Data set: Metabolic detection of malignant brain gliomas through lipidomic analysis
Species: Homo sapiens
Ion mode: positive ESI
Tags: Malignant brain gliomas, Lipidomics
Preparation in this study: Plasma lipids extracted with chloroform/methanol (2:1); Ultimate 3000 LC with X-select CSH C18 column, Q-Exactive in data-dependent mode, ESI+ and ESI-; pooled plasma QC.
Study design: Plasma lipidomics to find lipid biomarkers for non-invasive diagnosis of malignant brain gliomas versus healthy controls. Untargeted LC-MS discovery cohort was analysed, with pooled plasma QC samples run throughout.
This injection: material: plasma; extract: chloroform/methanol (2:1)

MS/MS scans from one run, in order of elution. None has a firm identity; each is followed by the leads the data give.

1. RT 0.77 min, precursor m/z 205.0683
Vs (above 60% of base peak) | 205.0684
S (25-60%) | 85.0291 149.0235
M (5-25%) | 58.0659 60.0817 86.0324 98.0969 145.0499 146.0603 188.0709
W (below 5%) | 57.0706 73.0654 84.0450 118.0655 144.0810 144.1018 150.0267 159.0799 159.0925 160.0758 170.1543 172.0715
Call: [M+Na]+ of C6H14O6; probably Mannitol, OCC(O)C(O)C(O)C(O)CO or a near isomer.

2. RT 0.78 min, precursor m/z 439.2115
Vs (above 60% of base peak) | 161.0962 [C11H13O+] 321.1850 [C22H25O2+]
S (25-60%) | 101.0239 [C4H5O3+] 187.1119 [C13H15O+] 303.1744 [C22H23O+] 439.2120 [precursor]
M (5-25%) | 59.0612 107.0861 [C8H11+] 119.0859 [C9H11+] 135.0807 [C9H11O+] 147.0806 [C10H11O+] 159.0806 [C11H11O+] 173.0961 [C12H13O+] 175.1119 [C12H15O+] 185.0962 [C13H13O+] 237.1273 [C17H17O+] 251.1429 [C18H19O+] 279.1385 [C19H19O2+] 279.1743 [C20H23O+] 293.1892 322.1886 339.1948
Call: Tentative composition C26H31O6+.
Possible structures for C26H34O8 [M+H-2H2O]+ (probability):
  Methylprednisolone hemisuccinate, CC1CC2C(C(O)CC3(C)C2CCC3(O)C(=O)COC(=O)CCC(=O)O)C2(C)C=CC(=O)C=C12: 30%
  CC1CC2C(C(O)CC3(C)C2CCC3(OC(=O)CCC(=O)O)C(=O)CO)C2(C)C=CC(=O)C=C12: 5%
  not listed: 65%

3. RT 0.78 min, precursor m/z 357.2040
Vs (above 60% of base peak) | 59.0612
S (25-60%) | 135.0806 [C9H11O+] 161.0962 [C11H13O+] 357.2062 [precursor]
M (5-25%) | 74.0971 81.0705 [C6H9+] 88.1127 102.1282 121.0651 [C8H9O+] 147.0803 [C10H11O+] 159.0806 [C11H11O+] 185.0962 [C13H13O+] 187.1118 [C13H15O+] 189.0909 [C12H13O2+] 211.1118 [C15H15O+] 237.1275 [C17H17O+] 251.1431 [C18H19O+] 253.1587 [C18H21O+] 279.1746 [C20H23O+] 303.1739 321.1849 [C22H25O2+] 339.1953 [C22H27O3+]
Call: Ion formula C22H29O4+; adduct and structure open. Likely class: Steroids and steroid derivatives.

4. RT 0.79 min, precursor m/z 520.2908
Vs (above 60% of base peak) | 135.0807 [C9H11O+] 161.0961 [C11H13O+] 321.1849 339.1956 [C22H27O3+] 457.2221 [C26H33O7+]
S (25-60%) | 101.0238 [C4H5O3+] 185.0962 [C13H13O+] 211.1118 [C15H15O+] 251.1431 [C18H19O+] 253.1586 [C18H21O+] 303.1742
M (5-25%) | 59.0612 121.0651 [C8H9O+] 159.0805 [C11H11O+] 187.1119 [C13H15O+] 237.1275 [C17H17O+] 279.1393 [C19H19O2+] 279.1757 [C20H23O+] 293.1916 [C21H25O+] 439.2121 [C26H31O6+] 458.2256 475.2328 [C26H35O8+]
Call: Likely formula C28H38O8 ([M+NH4]+, ion C28H42NO8+). Likely class: Steroids and steroid derivatives.

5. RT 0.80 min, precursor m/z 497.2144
Vs (above 60% of base peak) | 497.2149 [precursor]
M (5-25%) | 57.0708 [C4H9+] 59.0613 71.0864 [C5H11+] 85.1018 [C6H13+] 88.1127 101.0602 [C5H9O2+] 129.0549 [C6H9O3+]
W (below 5%) | 74.0609 74.0972 83.0497 [C5H7O+] 83.0861 [C6H11+] 111.0447 [C6H7O2+] 147.0652 [C6H11O4+] 175.0160 297.2433 311.2578 331.1294 395.1019 451.1653 452.1666 479.2054 [C26H32NaO7+]
Call: [M+Na]+ of C26H34O8; best candidate, uncertain: Methylprednisolone hemisuccinate, CC1CC2C(C(O)CC3(C)C2CCC3(O)C(=O)COC(=O)CCC(=O)O)C2(C)C=CC(=O)C=C12. Likely class: Steroids and steroid derivatives. This ion alone may not settle the call.

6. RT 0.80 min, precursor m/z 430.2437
Vs (above 60% of base peak) | 216.1229 [C10H18NO4+] 430.2433 [precursor]
S (25-60%) | 123.1170 [C9H15+] 159.0652 [C7H11O4+]
M (5-25%) | 81.0705 [C6H9+] 84.0814 [C5H10N+ tetrahydropyridinium (piperidine type)] 99.0446 [C5H7O2+] 102.0918 [C5H12NO+] 115.0393 [C5H7O3+] 217.1264
W (below 5%) | 59.0612 88.1127 176.0917 [C7H14NO4+] 242.1385 [C12H20NO4+]
Call: [M+H]+ of C21H35NO8, probably COC(=O)CCC(=O)OCCN1C(C)(C)CC(OC(=O)CCC(=O)OC)CC1(C)C. Likely class: Carboxylic acids and derivatives.
Possible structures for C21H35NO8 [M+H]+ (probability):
  COC(=O)CCC(=O)OCCN1C(C)(C)CC(OC(=O)CCC(=O)OC)CC1(C)C: 78%
  not listed: 22%

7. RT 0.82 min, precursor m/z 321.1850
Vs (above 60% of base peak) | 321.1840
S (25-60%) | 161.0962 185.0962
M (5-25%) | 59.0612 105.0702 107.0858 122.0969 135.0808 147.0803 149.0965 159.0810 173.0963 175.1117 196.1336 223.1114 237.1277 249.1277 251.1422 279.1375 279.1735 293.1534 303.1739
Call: Possibly a dimer of the ion at 161.0962. Small ions: 122.0969 C8H12N+, 107.0858 C8H11+, 105.0702 C8H9+, 59.0612 C2H7N2+.

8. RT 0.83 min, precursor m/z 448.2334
Vs (above 60% of base peak) | 74.0972 119.0495 [C8H7O+] 149.0235 [C8H5O3+]
S (25-60%) | 59.0612 88.1127
M (5-25%) | 71.0863 [C5H11+] 83.0498 [C5H7O+] 85.1018 [C6H13+] 113.0601 [C6H9O2+] 120.0528 133.0650 [C9H9O+] 150.0267 167.0341 [C8H7O4+] 249.1125 [C14H17O4+] 267.1230 [C14H19O5+] 385.1648 [C22H25O6+]
W (below 5%) | 57.0708 [C4H9+] 95.0497 [C6H7O+] 131.0704 [C6H11O3+] 137.0602 [C8H9O2+] 283.1185 [C14H19O6+] 393.0868
Call: Tentative composition C24H34NO7+.

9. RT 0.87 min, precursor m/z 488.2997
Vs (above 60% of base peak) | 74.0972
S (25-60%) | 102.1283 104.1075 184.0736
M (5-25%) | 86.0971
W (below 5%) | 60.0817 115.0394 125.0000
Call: Tentative formulas, best first: C28H42NO6+ 0.74. Assuming C28H42NO6+: assigned ions: 115.0394 C5H7O3+, 104.1075 C5H14NO+, 102.1283 C6H16N+, 86.0971 C5H12N+, 74.0972 C4H12N+, 60.0817 C3H10N+.

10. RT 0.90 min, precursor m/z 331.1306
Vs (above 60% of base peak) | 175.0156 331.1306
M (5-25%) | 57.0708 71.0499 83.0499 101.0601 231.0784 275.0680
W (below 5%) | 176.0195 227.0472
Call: Tentative formulas, best first: C15H24O6P+ 0.68; C20H20NaO3+ 0.17. The first would be C15H23O6P as [M+H]+. Assuming C15H24O6P+: fragment formulas: 275.0680 C11H16O6P+, 231.0784 C10H16O4P+, 175.0156 C6H8O4P+, 101.0601 C5H9O2+, 83.0499 C5H7O+, 71.0499 C4H7O+, 57.0708 C4H9+.

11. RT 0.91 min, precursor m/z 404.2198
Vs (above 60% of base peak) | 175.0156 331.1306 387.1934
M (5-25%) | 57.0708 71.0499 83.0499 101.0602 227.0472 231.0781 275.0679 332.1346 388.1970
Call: Likely metal adduct ion.

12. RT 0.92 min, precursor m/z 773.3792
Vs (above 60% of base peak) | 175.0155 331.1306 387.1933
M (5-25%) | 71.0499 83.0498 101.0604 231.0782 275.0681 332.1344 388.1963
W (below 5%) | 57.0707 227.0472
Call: Possibly a dimer of the ion at 387.1933. Small ions: 101.0604 C5H9O2+, 83.0498 C5H7O+, 71.0499 C4H7O+.

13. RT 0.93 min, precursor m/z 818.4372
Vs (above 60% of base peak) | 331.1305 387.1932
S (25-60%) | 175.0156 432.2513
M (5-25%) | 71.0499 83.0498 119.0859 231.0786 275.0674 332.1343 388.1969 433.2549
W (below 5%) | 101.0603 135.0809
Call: Small ions: 119.0859 C9H11+, 83.0498 C5H7O+, 71.0499 C4H7O+.

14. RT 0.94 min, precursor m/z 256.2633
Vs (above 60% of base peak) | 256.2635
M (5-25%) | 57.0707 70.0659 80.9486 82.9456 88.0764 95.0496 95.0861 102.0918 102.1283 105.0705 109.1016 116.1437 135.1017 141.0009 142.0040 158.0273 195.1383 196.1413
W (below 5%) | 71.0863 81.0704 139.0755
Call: Tentative composition C16H34NO+.

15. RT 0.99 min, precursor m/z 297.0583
Vs (above 60% of base peak) | 116.0533 [C5H10NS+]
S (25-60%) | 88.0222 [C3H6NS+] 148.0251
M (5-25%) | 59.9911 [CH2NS+] 72.0816 [C4H10N+]
W (below 5%) | 109.1016 117.0570 279.2317
Call: Tentative composition C9H17N2O5S2+. A better scan would help confirm this.

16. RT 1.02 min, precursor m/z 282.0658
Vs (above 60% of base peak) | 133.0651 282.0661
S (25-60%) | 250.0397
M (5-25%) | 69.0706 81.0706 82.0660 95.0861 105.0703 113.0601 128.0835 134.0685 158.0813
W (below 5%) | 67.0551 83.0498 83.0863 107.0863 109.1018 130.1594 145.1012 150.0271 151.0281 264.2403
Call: Mass differences fit CH4O to 250.0397. Small ions: 113.0601 C6H9O2+, 105.0703 C8H9+, 95.0861 C7H11+, 82.0660 C5H8N+, 81.0706 C6H9+, 69.0706 C5H9+.

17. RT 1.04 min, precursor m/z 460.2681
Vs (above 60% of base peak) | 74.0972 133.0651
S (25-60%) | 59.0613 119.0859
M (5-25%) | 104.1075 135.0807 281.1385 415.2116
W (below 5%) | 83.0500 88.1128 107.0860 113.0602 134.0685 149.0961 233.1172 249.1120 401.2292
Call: Small ions: 119.0859 C9H11+, 104.1075 C5H14NO+, 74.0972 C4H12N+, 59.0613 C2H7N2+.

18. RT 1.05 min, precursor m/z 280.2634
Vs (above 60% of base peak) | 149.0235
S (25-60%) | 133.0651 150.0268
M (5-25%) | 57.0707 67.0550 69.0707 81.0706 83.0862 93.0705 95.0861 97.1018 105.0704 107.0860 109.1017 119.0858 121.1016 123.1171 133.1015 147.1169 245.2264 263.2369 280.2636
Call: Ion formula C18H34NO+; adduct and structure open. A better scan would help confirm this.

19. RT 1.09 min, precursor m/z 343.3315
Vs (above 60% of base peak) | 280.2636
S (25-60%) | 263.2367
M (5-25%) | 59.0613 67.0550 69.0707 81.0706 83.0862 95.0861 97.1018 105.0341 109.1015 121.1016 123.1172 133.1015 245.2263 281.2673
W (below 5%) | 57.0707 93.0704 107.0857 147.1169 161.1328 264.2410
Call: Tentative formulas, best first: C20H43N2O2+ 0.40. Small ions: 133.1015 C10H13+, 123.1172 C9H15+, 121.1016 C9H13+, 109.1015 C8H13+, 97.1018 C7H13+, 95.0861 C7H11+, 83.0862 C6H11+, 81.0706 C6H9+, 69.0707 C5H9+, 67.0550 C5H7+, 59.0613 C2H7N2+.

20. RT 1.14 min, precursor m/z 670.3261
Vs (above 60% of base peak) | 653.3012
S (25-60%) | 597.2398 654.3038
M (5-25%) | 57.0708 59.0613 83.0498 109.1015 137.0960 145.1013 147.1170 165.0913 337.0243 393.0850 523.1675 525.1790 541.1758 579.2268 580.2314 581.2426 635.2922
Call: Mass differences fit NH3 to 653.3012, H2O + NH3 to 635.2922. Small ions: 147.1170 C11H15+, 145.1013 C11H13+, 109.1015 C8H13+, 83.0498 C5H7O+, 59.0613 C2H7N2+, 57.0708 C4H9+.

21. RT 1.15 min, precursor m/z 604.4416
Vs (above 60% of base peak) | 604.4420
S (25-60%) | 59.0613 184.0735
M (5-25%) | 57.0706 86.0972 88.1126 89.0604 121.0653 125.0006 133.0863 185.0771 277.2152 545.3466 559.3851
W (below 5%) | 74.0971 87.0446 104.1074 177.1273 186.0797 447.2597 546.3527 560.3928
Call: Mass differences fit C2H7N to 559.3851. Small ions: 121.0653 C8H9O+, 89.0604 C4H9O2+, 88.1126 C5H14N+, 87.0446 C4H7O2+, 86.0972 C5H12N+, 59.0613 C2H7N2+, 57.0706 C4H9+. Possible markers: 89.0604 (polyethylene glycol unit).

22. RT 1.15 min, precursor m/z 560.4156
Vs (above 60% of base peak) | 560.4162 [precursor]
M (5-25%) | 57.0707 [C4H9+] 59.0612 88.1127 89.0603 121.0652 [C8H9O+] 133.0860 165.0309 395.1031 403.2339 [C20H35O8+] 451.1637 515.3586 [C28H51O8+]
W (below 5%) | 74.0970 102.0553 136.0527 [C8H8O2+•] 138.0500 147.0806 [C10H11O+] 165.0910 [C10H13O2+] 177.1123 233.1913 [C16H25O+] 277.2164 [C18H29O2+] 516.3624
Call: Tentative composition C30H58NO8+.
